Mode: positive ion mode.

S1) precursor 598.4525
mass=73.0287;height=100 "C3H5O2+"
mass=89.0597;height=82 "C4H9O2+"
mass=133.0857;height=43 "C6H13O3+"
mass=57.0703;height=29 "C4H9+"
mass=85.1013;height=17 "C6H13+"
mass=71.0859;height=17 "C5H11+"
mass=80.9479;height=14
mass=177.1126;height=11 "C8H17O4+"
mass=371.2258;height=11 "C16H35O9+"
mass=117.0909;height=10 "C6H13O2+"
mass=97.9693;height=7
mass=71.0414;height=7
Interpretation: Ion formula probably C30H64NO10+. It comes off at 5.3 min.
Possible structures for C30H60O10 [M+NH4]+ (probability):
- CCCCCCCCCCCCCC(=O)OCCOCCOCCOCCOCCOCCOCCOCCO: 0.16
- CCCCCCCCCCCCOCCOCCOCCOCCOCCOCCOCCOCCOC(C)=O: 0.03
- not listed: 0.81

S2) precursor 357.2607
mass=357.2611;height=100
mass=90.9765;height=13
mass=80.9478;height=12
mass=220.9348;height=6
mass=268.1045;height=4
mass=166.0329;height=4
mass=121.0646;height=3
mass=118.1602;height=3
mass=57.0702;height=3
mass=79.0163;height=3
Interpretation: The ion is C18H38NaO5+. This ion alone may not settle the call. It comes off at 4.2 min.

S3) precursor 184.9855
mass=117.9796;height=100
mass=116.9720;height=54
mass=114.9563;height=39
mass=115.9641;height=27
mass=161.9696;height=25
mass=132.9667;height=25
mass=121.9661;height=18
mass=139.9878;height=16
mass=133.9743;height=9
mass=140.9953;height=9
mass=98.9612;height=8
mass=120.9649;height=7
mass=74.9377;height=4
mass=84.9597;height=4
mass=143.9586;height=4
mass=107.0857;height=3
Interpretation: Reads as inorganic or metal-containing ion. It comes off at 5.3 min.

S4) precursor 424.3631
mass=89.0598;height=100
mass=133.0859;height=45
mass=80.9480;height=29
mass=57.0703;height=23 "C4H9+"
mass=239.1485;height=21 "C10H23O6+ loss of C12H27N"
mass=71.0858;height=21 "C5H11+"
mass=85.1012;height=16 "C6H13+"
mass=407.3363;height=14 "C22H47O6+ loss of NH3"
mass=177.1118;height=9
mass=312.9300;height=5
mass=408.3399;height=5
mass=90.9766;height=4
mass=90.0629;height=4
mass=82.9452;height=4
mass=348.0327;height=4
mass=73.9659;height=4
mass=116.0663;height=4
Interpretation: Tentatively Laureth-5, CCCCCCCCCCCCOCCOCCOCCOCCOCCO or a related isomer (C22H46O6, [M+NH4]+). It comes off at 4.9 min.
Possible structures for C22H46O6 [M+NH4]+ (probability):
- Laureth-5, CCCCCCCCCCCCOCCOCCOCCOCCOCCO: 0.67
- CCCCCC(C)CCCCCOCCOCCOCCOCCOCCO: 0.07
- CCCCCCCCC(C)CCOCCOCCOCCOCCOCCO: 0.06
- CCCCCCC(C)CCCCOCCOCCOCCOCCOCCO: 0.03
- not listed: 0.17

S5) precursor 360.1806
mass=163.0754;height=100 "C10H11O2+ loss of C10H15NO3"
mass=105.0335;height=38 "C7H5O+"
mass=164.0787;height=10
mass=80.9479;height=4
mass=106.0371;height=3
Interpretation: [M+NH4]+ of C20H22O5; best candidate, uncertain: Di(propylene glycol) dibenzoate, CC(COCC(C)OC(=O)c1ccccc1)OC(=O)c1ccccc1. It comes off at 4.6 min.
Possible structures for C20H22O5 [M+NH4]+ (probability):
- Di(propylene glycol) dibenzoate, CC(COCC(C)OC(=O)c1ccccc1)OC(=O)c1ccccc1: 0.63
- 2-(2-benzoyloxypropoxy)propyl benzoate, CC(COC(=O)c1ccccc1)OCC(C)OC(=O)c1ccccc1: 0.14
- 2-(1-benzoyloxypropan-2-yloxy)propyl benzoate, CC(COC(=O)c1ccccc1)OC(C)COC(=O)c1ccccc1: 0.06
- 3-(3-benzoyloxypropoxy)propyl benzoate, O=C(OCCCOCCCOC(=O)c1ccccc1)c1ccccc1: 0.04
- not listed: 0.13

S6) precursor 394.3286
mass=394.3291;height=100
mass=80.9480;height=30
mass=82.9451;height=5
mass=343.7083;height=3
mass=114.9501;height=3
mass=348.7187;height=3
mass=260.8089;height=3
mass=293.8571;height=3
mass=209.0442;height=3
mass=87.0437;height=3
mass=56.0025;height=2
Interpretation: The ion is C22H45NNaO3+. This ion alone may not settle the call. It comes off at 4.6 min.

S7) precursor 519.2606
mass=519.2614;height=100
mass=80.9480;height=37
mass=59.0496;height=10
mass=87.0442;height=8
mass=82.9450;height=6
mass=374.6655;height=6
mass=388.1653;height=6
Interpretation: No confident match or formula. It comes off at 5.8 min.

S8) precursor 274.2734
mass=274.2737;height=100 "C16H36NO2+ (precursor)"
mass=80.9480;height=14
mass=106.0862;height=8
mass=88.0757;height=6
mass=57.0702;height=3 "C4H9+"
mass=256.2634;height=3 "C16H34NO+ loss of H2O"
mass=70.0655;height=2
mass=233.0779;height=2
mass=102.0915;height=2
mass=90.9765;height=1
mass=113.8887;height=1
mass=73.9177;height=1
mass=97.0893;height=1
mass=75.8809;height=1
Interpretation: The ion is C16H36NO2+. Likely class: Fatty Acyls. It comes off at 4.8 min.

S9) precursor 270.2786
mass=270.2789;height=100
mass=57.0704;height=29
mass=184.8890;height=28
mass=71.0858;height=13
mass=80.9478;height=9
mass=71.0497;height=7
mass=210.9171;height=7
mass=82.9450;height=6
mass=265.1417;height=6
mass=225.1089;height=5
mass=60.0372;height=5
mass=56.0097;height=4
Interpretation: Ion formula probably C17H36NO+. It comes off at 5.6 min.

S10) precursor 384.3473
mass=338.3414;height=100 "C22H44NO+ loss of CH2O2"
mass=80.9480;height=47
mass=321.3149;height=31 "C22H41O+ loss of CH5NO2"
mass=97.1012;height=29 "C7H13+"
mass=69.0703;height=25 "C5H9+"
mass=83.0856;height=25 "C6H11+"
mass=95.0854;height=24 "C7H11+"
mass=81.0701;height=22 "C6H9+"
mass=303.3043;height=21 "C22H39+ loss of CH7NO3"
mass=57.0703;height=19 "C4H9+"
mass=339.3438;height=17
mass=135.1165;height=16 "C10H15+"
mass=109.1013;height=16 "C8H13+"
mass=111.1167;height=16 "C8H15+"
mass=71.0858;height=15 "C5H11+"
mass=149.1325;height=12 "C11H17+"
mass=114.0913;height=11 "C6H12NO+"
mass=128.1070;height=11 "C7H14NO+"
Interpretation: C23H46NO3+; most likely C23H45NO3 as [M+H]+. No structure assigned. It comes off at 5.7 min.

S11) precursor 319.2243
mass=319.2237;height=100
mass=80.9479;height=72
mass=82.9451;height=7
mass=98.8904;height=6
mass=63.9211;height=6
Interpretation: The ion is C18H32NaO3+. This ion alone may not settle the call. It comes off at 4.3 min.

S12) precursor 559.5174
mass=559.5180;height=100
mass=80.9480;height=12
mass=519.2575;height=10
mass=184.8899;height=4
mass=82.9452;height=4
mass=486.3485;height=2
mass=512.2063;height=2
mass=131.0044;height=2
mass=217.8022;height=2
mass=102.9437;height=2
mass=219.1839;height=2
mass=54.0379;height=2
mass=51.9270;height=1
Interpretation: The ion is C34H68N2NaO2+. This ion alone may not settle the call. It comes off at 5.8 min.

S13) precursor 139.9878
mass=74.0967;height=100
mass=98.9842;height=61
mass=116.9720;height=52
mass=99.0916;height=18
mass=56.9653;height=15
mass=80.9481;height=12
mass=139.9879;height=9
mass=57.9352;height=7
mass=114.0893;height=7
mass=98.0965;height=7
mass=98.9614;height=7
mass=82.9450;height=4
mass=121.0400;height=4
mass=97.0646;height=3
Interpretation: No confident match or formula. It comes off at 5.2 min.

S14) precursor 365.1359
mass=365.1361;height=100 "C20H22NaO5+ (precursor)"
mass=73.0286;height=13 "C3H5O2+"
mass=80.9480;height=9
mass=89.0597;height=8
mass=151.0965;height=7 "C6H15O4+"
mass=57.0703;height=4 "C4H9+"
mass=243.0983;height=3 "C13H16NaO3+ loss of C7H6O2"
mass=82.9450;height=2
mass=71.0859;height=1 "C5H11+"
mass=184.8886;height=1
mass=133.0857;height=1
mass=164.9298;height=1
mass=231.0721;height=1
mass=110.0705;height=1
mass=90.9765;height=1
mass=55.9201;height=1
mass=62.9260;height=1
mass=50.9539;height=1
Interpretation: [M+Na]+ of C20H22O5; best candidate, uncertain: Di(propylene glycol) dibenzoate, CC(COCC(C)OC(=O)c1ccccc1)OC(=O)c1ccccc1. This ion alone may not settle the call. It comes off at 5.4 min.

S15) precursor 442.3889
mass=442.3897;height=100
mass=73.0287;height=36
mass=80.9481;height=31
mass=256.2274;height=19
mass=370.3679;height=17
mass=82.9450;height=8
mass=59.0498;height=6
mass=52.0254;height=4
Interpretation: No confident match or formula. It comes off at 4.9 min.

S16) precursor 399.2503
mass=199.0730;height=100 "C6H16O5P+"
mass=57.0704;height=86 "C4H9+"
mass=101.0962;height=44 "C6H13O+"
mass=55.0547;height=36 "C4H7+"
mass=299.1607;height=33 "C12H28O6P+ loss of C6H12O"
mass=83.0856;height=33 "C6H11+"
mass=143.0103;height=17 "C2H8O5P+"
mass=98.9842;height=14 "H4O4P+"
mass=80.9480;height=14
mass=71.0858;height=10 "C5H11+"
mass=59.0496;height=5 "C3H7O+"
mass=111.0439;height=5 "C6H7O2+"
mass=124.9995;height=4 "C2H6O4P+"
mass=129.0548;height=4
mass=89.0597;height=3
Interpretation: [M+H]+ of C18H39O7P; best candidate, uncertain: Tri(butoxyethyl)phosphate, CCCCOCCOP(=O)(OCCOCCCC)OCCOCCCC. It comes off at 4.5 min.
Possible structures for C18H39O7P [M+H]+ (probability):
- Tri(butoxyethyl)phosphate, CCCCOCCOP(=O)(OCCOCCCC)OCCOCCCC: 0.54
- not listed: 0.46

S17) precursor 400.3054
mass=271.1534;height=100 "C14H23O5+ (piece *c1ccc(OCCOCCOCCOCCO)cc1)"
mass=80.9482;height=71
mass=121.0647;height=55 "C8H9O+"
mass=57.0704;height=50 "C4H9+ (piece *C(C)(C)C)"
mass=89.0598;height=46
mass=165.0910;height=39 "C10H13O2+"
mass=71.0859;height=12 "C5H11+ (piece *CC(C)(C)C)"
mass=133.0861;height=10
mass=383.2768;height=9
mass=277.2181;height=6
mass=157.1782;height=6
Interpretation: [M+NH4]+ of C22H38O5, probably Triton X-45(n=4), CC(C)(C)CC(C)(C)c1ccc(OCCOCCOCCOCCO)cc1. It comes off at 4.5 min.
Possible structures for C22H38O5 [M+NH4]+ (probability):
- Triton X-45(n=4), CC(C)(C)CC(C)(C)c1ccc(OCCOCCOCCOCCO)cc1: 0.77
- not listed: 0.23

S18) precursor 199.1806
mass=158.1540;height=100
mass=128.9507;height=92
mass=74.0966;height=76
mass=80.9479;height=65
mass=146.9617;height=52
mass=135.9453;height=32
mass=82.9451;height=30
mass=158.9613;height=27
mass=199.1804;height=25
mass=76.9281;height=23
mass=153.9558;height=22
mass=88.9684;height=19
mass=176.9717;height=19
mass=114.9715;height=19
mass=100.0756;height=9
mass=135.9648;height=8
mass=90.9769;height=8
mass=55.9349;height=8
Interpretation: Ion formula probably C11H23N2O+. Some main peaks are unassigned, so the spectrum may be mixed. It comes off at 4.7 min.

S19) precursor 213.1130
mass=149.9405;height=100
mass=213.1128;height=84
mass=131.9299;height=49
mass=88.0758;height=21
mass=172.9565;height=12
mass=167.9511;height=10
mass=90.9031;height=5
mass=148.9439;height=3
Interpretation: Reads as inorganic or metal-containing ion. It comes off at 5.8 min.

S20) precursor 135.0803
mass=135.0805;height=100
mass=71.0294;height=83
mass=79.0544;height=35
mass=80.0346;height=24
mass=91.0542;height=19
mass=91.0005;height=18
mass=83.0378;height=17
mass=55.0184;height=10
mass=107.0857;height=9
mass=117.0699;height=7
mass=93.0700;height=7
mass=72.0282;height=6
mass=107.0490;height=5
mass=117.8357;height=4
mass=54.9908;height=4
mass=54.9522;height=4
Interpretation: The ion is C9H11O+. It comes off at 4.8 min.

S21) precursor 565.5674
mass=282.2783;height=100 "C18H36NO+"
mass=310.3093;height=85 "C20H40NO+"
mass=281.2951;height=34 "C18H37N2+"
mass=309.3266;height=29 "C20H41N2+"
mass=311.2885;height=28
mass=327.3371;height=19 "C20H43N2O+"
mass=299.3056;height=19 "C18H39N2O+"
mass=565.5663;height=7 "C36H73N2O2+ (precursor)"
mass=283.2840;height=6
mass=80.9479;height=5
mass=282.3065;height=5
mass=376.4318;height=4
mass=123.0128;height=3
Interpretation: [M+H]+ of C36H72N2O2; probably N-[2-(hexadecanoylamino)ethyl]octadecanamide, CCCCCCCCCCCCCCCCCC(=O)NCCNC(=O)CCCCCCCCCCCCCCC or a near isomer. It comes off at 6.0 min.
Possible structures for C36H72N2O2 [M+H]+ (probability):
- N-[2-(hexadecanoylamino)ethyl]octadecanamide, CCCCCCCCCCCCCCCCCC(=O)NCCNC(=O)CCCCCCCCCCCCCCC: 0.72
- not listed: 0.28

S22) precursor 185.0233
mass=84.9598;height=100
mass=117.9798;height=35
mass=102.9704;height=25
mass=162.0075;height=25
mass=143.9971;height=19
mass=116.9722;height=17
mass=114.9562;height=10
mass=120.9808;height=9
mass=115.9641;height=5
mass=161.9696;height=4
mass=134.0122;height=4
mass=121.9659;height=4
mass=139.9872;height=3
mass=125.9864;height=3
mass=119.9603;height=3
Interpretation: Reads as inorganic or metal-containing ion. It comes off at 4.5 min.

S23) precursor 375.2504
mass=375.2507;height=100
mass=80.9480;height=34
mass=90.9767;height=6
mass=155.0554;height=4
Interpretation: The ion is C21H36NaO4+. This ion alone may not settle the call. It comes off at 4.8 min.

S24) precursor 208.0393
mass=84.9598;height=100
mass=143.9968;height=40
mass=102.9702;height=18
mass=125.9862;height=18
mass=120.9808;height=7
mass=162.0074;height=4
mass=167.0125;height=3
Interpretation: Probably not a sample metabolite as such: calcium adduct ion, CaC7H10N3O2+. It comes off at 4.6 min.

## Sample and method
Organism or sample type: Leptospira
Instrument: Q Exactive
Preparation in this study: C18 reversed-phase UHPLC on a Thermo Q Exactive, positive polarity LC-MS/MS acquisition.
Sample: method: C18 RP-UHPLC Q Exactive positive mode
MassIVE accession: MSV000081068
